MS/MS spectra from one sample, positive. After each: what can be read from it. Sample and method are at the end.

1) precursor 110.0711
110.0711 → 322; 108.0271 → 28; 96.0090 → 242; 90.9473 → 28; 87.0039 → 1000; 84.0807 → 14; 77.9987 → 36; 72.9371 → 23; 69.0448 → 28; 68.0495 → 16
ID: The ion is C5H8N3+. A better scan would help confirm this. Much of the strong signal is not assigned to this ion. It comes off at 15.9 min.

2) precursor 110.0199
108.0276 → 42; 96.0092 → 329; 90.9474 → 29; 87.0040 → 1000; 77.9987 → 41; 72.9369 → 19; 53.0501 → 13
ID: Reads as magnesium adduct ion (MgC2H4N3O+). It comes off at 15.9 min.

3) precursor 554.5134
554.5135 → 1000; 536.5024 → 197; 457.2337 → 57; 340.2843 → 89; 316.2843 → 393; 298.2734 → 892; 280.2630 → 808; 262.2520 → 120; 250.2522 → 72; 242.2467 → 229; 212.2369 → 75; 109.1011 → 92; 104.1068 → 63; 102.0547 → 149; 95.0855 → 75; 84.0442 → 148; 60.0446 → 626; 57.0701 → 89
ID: Probably Cer 34:1;O3, C34H67NO4, as [M+H]+. It comes off at 15.9 min.
Peak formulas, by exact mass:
57.0701 C4H9+
60.0446 C2H6NO+
84.0442 C4H6NO+
95.0855 C7H11+
102.0547 C4H8NO2+
104.1068 C5H14NO+
109.1011 C8H13+
212.2369 C14H30N+
242.2467 C15H32NO+
250.2522 C17H32N+
262.2520 C18H32N+
280.2630 C18H34NO+
298.2734 C18H36NO2+
316.2843 C18H38NO3+
340.2843 C20H38NO3+
536.5024 C34H66NO3+ loss of H2O
554.5135 C34H68NO4+ precursor

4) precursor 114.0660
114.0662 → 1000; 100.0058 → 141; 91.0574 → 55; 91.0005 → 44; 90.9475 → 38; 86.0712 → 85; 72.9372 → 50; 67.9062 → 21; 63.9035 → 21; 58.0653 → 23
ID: Likely formula C4H7N3O ([M+H]+, ion C4H8N3O+). It comes off at 15.9 min.

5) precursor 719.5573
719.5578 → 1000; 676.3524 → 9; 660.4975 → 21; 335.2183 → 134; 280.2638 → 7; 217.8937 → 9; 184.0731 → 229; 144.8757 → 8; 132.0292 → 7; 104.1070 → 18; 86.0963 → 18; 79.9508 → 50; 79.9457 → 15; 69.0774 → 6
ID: Small ions: 104.1070 C5H14NO+, 86.0963 C5H12N+. It comes off at 15.9 min.

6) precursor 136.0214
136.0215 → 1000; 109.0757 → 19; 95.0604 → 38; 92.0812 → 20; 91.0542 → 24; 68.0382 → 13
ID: Ion formula probably C7H6NS+. It comes off at 15.9 min.

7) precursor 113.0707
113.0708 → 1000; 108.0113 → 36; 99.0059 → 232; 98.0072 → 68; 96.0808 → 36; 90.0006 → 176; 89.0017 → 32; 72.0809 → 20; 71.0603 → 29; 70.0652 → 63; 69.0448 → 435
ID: Likely formula C5H8N2O ([M+H]+, ion C5H9N2O+). It comes off at 15.9 min.
Peak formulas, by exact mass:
69.0448 C3H5N2+ loss of C2H4O
70.0652 C4H8N+ loss of HNCO
71.0603 C3H7N2+ loss of C2H2O
113.0708 C5H9N2O+ precursor
Possible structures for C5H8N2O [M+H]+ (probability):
0.45 OCCn1ccnc1
0.55 not listed

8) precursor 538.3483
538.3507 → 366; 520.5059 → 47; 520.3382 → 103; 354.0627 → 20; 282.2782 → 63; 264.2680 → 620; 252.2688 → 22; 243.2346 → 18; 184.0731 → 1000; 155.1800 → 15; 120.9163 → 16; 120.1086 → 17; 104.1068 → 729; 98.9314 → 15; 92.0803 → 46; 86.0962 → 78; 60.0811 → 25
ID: A weak lead: LPC 18:1;O, C26H52NO8P, [M+H]+. It comes off at 15.9 min.
Peak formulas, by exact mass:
86.0962 C5H12N+
104.1068 C5H14NO+
184.0731 C5H15NO4P+
264.2680 C18H34N+
282.2782 C18H36NO+
520.3382 C26H51NO7P+ loss of H2O
538.3507 C26H53NO8P+ precursor

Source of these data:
Organism: Homo sapiens
Preparation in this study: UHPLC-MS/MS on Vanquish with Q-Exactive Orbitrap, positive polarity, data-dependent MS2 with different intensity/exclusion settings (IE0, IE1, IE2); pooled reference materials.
Sample metadata: method: LC-MS/MS positive, data-dependent MS2 setting IE2; material: serum (reference material SRM 971)
Study: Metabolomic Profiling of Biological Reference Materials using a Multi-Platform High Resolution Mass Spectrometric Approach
